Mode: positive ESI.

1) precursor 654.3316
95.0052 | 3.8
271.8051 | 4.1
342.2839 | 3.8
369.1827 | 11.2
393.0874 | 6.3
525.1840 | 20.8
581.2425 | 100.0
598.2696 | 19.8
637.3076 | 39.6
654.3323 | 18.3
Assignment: Best ion formula, uncertain: C33H54NO8P2+. (p = 0.58). RT = 7.9 min.
Peak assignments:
  654.3323: C33H54NO8P2+ (precursor)
  637.3076: C33H51O8P2+
  598.2696: C29H46NO8P2+
  581.2425: C29H43O8P2+
  393.0874: C15H23O8P2+
  369.1827: C19H30O5P+
Possible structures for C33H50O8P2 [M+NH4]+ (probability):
  33% CC(C)(C)c1ccc(OP2(=O)OCC3(CO2)COP(=O)(Oc2ccc(C(C)(C)C)cc2C(C)(C)C)OC3)c(C(C)(C)C)c1
  67% other

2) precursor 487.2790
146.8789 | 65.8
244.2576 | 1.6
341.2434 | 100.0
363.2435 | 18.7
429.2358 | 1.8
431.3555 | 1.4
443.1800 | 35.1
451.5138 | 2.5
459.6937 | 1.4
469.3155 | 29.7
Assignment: Best ion formula, uncertain: C23H45NaO7P+. This scan alone may not settle the call. RT = 9.2 min

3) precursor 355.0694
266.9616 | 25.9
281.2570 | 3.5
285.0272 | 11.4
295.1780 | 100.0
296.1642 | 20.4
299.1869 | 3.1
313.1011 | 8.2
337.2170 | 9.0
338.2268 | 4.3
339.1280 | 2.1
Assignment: Likely siloxane background ion. This scan alone may not settle the call. (p = 0.93). RT = 8.8 min

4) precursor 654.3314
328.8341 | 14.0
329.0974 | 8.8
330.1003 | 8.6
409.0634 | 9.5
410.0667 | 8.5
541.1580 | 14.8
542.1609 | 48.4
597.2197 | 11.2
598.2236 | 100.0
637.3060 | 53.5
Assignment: Best ion formula, uncertain: C33H54NO8P2+. This spectrum alone may not be enough to confirm it. Much of the strong signal is not assigned to this ion. RT = 9.7 min

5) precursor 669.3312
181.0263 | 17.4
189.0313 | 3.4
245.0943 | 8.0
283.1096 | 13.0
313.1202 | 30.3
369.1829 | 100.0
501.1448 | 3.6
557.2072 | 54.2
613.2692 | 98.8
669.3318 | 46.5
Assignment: Neutral losses: C4H8 to 613.2692. Ranked ion formulas (unconfirmed): C34H55O9P2+ (score 0.20, explains 100%). RT = 8.9 min

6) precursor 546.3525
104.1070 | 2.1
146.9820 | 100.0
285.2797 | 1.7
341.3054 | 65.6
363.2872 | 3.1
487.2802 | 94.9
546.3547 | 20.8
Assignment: Likely the lipid LPC 18:0 (C26H54NO7P, [M+Na]+). (p = 0.74). RT = 8.8 min.
Peak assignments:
  546.3547: C26H54NNaO7P+ (precursor)
  487.2802: C23H45NaO7P+
  341.3054: C21H41O3+
  146.9820: C2H5NaO4P+

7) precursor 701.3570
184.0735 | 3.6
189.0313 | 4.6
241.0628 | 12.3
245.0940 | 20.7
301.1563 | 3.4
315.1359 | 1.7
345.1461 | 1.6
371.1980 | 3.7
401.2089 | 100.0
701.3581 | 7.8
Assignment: Best ion formula, uncertain: C35H59O10P2+. (p = 0.75). RT = 8.6 min.
Peak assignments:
  701.3581: C35H59O10P2+ (precursor)
  401.2089: C20H34O6P+
  245.0940: C11H18O4P+
  241.0628: C11H14O4P+
  189.0313: C7H10O4P+

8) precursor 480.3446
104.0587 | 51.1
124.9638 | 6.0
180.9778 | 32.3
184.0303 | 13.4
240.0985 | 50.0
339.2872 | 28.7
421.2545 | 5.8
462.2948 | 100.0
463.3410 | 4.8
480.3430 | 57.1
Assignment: Best ion formula, uncertain: C24H51NO6P+. This scan alone may not settle the call. RT = 8.2 min

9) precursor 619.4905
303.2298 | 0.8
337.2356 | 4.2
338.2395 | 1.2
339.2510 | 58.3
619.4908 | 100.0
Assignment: Best ion formula, uncertain: C36H68NaO6+. This scan alone may not settle the call. (p = 0.88). RT = 9.0 min.
Peak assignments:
  619.4908: C36H68NaO6+ (precursor)
  339.2510: C18H36NaO4+
  337.2356: C18H34NaO4+

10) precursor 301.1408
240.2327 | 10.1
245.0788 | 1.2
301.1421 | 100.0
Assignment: Best ion formula, uncertain: C16H22NaO4+. This scan alone may not settle the call. RT = 8.5 min

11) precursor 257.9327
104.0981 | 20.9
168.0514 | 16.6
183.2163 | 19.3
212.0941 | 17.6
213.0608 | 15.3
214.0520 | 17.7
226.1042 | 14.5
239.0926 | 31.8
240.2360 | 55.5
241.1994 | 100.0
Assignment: Likely inorganic or metal-containing ion. This scan alone may not settle the call. (p = 0.77). RT = 9.4 min

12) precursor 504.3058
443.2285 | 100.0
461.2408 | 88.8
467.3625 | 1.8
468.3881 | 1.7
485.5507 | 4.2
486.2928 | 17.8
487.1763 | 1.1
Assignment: Ion formula C23H48NNaO7P+; adduct and structure open. This scan alone may not settle the call. Much of the strong signal is not assigned to this ion. RT = 9.4 min

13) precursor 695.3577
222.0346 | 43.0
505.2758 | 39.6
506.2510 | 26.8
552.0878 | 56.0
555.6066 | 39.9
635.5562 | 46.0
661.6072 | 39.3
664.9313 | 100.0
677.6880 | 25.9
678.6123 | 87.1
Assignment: Best ion formula, uncertain: C35H57N2O8P2+. Another ion of the same compound would help confirm this. Much of the strong signal is not assigned to this ion. RT = 7.9 min

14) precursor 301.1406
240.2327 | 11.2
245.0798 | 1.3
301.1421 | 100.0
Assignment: Ion formula C16H22NaO4+; adduct and structure open. Another ion of the same compound would help confirm this. RT = 8.2 min

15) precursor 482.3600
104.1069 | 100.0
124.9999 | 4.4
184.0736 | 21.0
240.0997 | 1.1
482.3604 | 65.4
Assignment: Likely the lipid LPC O-16:0 (C24H52NO6P, [M+H]+). (p = 0.84). RT = 8.2 min.
Peak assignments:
  482.3604: C24H53NO6P+ (precursor)
  184.0736: C5H15NO4P+
  124.9999: C2H6O4P+
  104.1069: C5H14NO+

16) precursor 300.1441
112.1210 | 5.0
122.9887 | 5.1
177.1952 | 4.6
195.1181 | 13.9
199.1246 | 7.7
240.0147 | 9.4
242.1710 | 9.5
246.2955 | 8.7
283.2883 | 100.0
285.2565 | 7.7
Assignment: Best ion formula, uncertain: C15H18N5O2+. This scan alone may not settle the call. Much of the strong signal is not assigned to this ion. RT = 8.9 min

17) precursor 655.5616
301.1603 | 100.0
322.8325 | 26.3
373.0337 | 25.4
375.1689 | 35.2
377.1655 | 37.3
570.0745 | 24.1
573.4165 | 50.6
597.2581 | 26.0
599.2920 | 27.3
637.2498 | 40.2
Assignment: Best ion formula, uncertain: C38H75N2O6+. This scan alone may not settle the call. RT = 9.0 min

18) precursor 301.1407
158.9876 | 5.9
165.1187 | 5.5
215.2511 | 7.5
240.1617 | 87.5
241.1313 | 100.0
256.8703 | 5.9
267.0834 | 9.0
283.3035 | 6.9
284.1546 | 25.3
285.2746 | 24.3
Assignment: Ion formula C16H22NaO4+; adduct and structure open. Another ion of the same compound would help confirm this. Much of the strong signal is not assigned to this ion. RT = 9.5 min

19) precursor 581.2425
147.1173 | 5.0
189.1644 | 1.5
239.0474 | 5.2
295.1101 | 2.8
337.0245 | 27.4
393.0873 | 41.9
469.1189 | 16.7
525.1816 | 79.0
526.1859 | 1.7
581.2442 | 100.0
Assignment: Neutral losses: C4H8 to 525.1816. By mass alone: 147.1173 C11H15+. Ranked ion formulas (unconfirmed): C29H43O8P2+ (score 0.16, explains 96%). RT = 8.0 min

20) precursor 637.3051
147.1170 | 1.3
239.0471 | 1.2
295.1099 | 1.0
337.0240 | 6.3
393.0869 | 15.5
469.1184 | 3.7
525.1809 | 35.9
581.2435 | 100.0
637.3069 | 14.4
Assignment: Neutral losses: C4H8 to 581.2435. Ranked ion formulas (unconfirmed): C29H49O15+ (score 0.77, explains 92%). If right, neutral C29H48O15, [M+H]+. Assuming C29H49O15+: fragment formulas: 581.2435 C25H41O15+, 525.1809 C21H33O15+, 393.0869 C11H21O15+, 337.0240 C7H13O15+. RT = 8.3 min

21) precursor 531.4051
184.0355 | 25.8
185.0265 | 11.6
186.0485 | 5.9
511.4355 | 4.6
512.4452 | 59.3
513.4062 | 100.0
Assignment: Best ion formula, uncertain: C33H55O5+. This scan alone may not settle the call. Much of the strong signal is not assigned to this ion. RT = 7.8 min

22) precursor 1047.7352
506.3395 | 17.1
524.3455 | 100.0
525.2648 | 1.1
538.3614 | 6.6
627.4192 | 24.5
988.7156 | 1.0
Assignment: Ion formula C52H109N2O14P2+; adduct and structure open. This scan alone may not settle the call. Much of the strong signal is not assigned to this ion. RT = 9.1 min

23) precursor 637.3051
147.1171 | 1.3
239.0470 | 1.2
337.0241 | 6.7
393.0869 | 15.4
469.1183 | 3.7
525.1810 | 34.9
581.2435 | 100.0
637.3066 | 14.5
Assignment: Best ion formula, uncertain: C33H51O8P2+. Another ion of the same compound would help confirm this. (p = 0.69). RT = 7.9 min.
Peak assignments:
  637.3066: C33H51O8P2+ (precursor)
  581.2435: C29H43O8P2+
  525.1810: C25H35O8P2+
  393.0869: C15H23O8P2+
  337.0241: C11H15O8P2+

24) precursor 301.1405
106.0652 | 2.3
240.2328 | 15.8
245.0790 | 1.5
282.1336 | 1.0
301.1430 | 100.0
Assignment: Ion formula C16H22NaO4+; adduct and structure open. Another ion of the same compound would help confirm this. RT = 9.2 min

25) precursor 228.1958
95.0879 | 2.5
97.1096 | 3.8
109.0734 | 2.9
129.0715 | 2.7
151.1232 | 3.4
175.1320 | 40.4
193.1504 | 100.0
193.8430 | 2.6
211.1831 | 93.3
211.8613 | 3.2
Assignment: Best ion formula, uncertain: C13H26NO2+. This scan alone may not settle the call. Much of the strong signal is not assigned to this ion. RT = 9.8 min

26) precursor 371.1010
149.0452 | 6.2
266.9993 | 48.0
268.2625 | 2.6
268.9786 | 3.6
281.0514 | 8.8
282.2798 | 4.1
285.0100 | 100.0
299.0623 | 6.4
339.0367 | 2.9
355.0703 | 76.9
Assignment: Likely siloxane background ion. This scan alone may not settle the call. (p = 0.93). RT = 8.7 min

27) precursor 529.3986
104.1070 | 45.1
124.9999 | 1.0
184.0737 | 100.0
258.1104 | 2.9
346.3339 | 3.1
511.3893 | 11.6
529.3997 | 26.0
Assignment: Neutral losses: H2O to 511.3893. Ranked ion formulas (unconfirmed): C32H53N2O4+ (score 0.83, explains 89%). If right, neutral C32H52N2O4, [M+H]+. Assuming C32H53N2O4+: assigned ions: 511.3893 C32H51N2O3+, 104.1070 C5H14NO+. RT = 8.1 min

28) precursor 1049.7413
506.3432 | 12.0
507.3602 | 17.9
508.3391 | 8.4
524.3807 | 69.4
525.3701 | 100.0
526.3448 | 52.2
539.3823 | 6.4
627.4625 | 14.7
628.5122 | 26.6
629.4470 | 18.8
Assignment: Ion formula C52H109N2O14P2+; adduct and structure open. What was isolated is the M+2 isotope of that ion. RT = 9.2 min

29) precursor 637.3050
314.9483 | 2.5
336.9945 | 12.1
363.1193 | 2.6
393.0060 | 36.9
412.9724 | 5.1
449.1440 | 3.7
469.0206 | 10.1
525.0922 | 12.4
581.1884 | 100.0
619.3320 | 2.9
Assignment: Best ion formula, uncertain: C33H51O8P2+. This scan alone may not settle the call. Much of the strong signal is not assigned to this ion. RT = 9.7 min

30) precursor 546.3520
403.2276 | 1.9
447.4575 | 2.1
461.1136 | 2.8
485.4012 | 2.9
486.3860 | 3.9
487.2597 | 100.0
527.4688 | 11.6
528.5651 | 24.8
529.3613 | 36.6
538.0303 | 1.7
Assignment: Ion formula C26H54NNaO7P+; adduct and structure open. This scan alone may not settle the call. Much of the strong signal is not assigned to this ion. RT = 9.6 min

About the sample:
Source: Homo sapiens
Acquired on: LTQ Velos ETD
Material: blood plasma
Method: LC-MS/MS lipidomics positive mode
Clinical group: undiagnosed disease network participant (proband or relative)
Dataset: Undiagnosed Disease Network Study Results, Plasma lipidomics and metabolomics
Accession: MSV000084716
